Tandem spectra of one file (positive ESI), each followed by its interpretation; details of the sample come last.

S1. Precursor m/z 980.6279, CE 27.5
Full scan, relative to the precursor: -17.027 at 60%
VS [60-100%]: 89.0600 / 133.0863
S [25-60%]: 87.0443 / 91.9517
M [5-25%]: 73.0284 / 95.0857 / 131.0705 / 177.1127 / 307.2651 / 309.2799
Fragments with one fitting formula: 95.0857 C7H11+, 89.0600 C4H9O2+, 87.0443 C4H7O2+, 73.0284 C3H5O2+. Often a marker: 89.0600 (polyethylene glycol unit); isomers are possible. Elutes at 2.9 min.

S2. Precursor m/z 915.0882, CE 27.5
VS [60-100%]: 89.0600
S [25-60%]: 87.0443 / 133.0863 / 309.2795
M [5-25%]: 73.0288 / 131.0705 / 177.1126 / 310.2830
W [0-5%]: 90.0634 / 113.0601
Fragments with one fitting formula: 89.0600 C4H9O2+, 87.0443 C4H7O2+, 73.0288 C3H5O2+. Often a marker: 89.0600 (polyethylene glycol unit); isomers are possible. The spectrum may be mixed. Elutes at 2.9 min.

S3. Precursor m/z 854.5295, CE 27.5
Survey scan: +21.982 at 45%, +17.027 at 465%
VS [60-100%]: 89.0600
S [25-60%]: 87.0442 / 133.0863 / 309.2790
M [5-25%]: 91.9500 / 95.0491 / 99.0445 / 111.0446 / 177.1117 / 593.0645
Fragments with one fitting formula: 89.0600 C4H9O2+, 87.0442 C4H7O2+. Often a marker: 89.0600 (polyethylene glycol unit); isomers are possible. Elutes at 2.9 min.

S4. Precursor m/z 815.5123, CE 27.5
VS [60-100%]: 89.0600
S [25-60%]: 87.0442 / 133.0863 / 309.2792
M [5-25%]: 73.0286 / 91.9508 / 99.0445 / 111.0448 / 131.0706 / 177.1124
Fragments with one fitting formula: 111.0448 C6H7O2+, 89.0600 C4H9O2+, 87.0442 C4H7O2+, 73.0286 C3H5O2+. Often a marker: 89.0600 (polyethylene glycol unit); isomers are possible. The spectrum may be mixed. Elutes at 2.9 min.

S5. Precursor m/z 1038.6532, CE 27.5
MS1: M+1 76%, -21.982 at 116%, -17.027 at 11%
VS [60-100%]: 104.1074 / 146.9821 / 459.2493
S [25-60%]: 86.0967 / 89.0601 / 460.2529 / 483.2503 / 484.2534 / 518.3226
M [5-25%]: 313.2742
Fragments with one fitting formula: 104.1074 C5H14NO+, 89.0601 C4H9O2+, 86.0967 C5H12N+. Often a marker: 104.1074 (choline), 89.0601 (polyethylene glycol unit), 86.0967 (leucine or isoleucine immonium); isomers are possible. Elutes at 2.9 min.

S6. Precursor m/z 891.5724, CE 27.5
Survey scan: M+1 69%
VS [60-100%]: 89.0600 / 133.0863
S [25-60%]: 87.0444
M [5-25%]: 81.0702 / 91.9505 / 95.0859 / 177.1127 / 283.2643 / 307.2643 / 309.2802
Fragments with one fitting formula: 95.0859 C7H11+, 89.0600 C4H9O2+, 87.0444 C4H7O2+, 81.0702 C6H9+. Often a marker: 89.0600 (polyethylene glycol unit); isomers are possible. Elutes at 3.0 min.

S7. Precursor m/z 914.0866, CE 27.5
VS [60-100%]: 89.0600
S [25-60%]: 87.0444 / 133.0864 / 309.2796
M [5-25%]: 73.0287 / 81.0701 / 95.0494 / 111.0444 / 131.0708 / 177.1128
Fragments with one fitting formula: 89.0600 C4H9O2+, 87.0444 C4H7O2+, 81.0701 C6H9+, 73.0287 C3H5O2+. Often a marker: 89.0600 (polyethylene glycol unit); isomers are possible. The spectrum may be mixed. Elutes at 3.0 min.

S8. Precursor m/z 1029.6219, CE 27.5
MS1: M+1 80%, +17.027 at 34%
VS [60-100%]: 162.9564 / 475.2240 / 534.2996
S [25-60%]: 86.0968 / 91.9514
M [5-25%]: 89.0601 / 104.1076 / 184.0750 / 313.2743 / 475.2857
Fragments with one fitting formula: 104.1076 C5H14NO+, 89.0601 C4H9O2+, 86.0968 C5H12N+. Often a marker: 104.1076 (choline); isomers are possible. Elutes at 3.0 min.

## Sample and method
Source: Mus musculus
MS platform: Thermo Q Exactive Orbitrap
Material: blood plasma
Treatment: dimethyl fumarate
Medium: control diet
This injection: chromatography: Reversed phase; Thermo Acclaim C30 (150 x 2.1mm,3um); diet: ctrl; sample source: Plasma
Study: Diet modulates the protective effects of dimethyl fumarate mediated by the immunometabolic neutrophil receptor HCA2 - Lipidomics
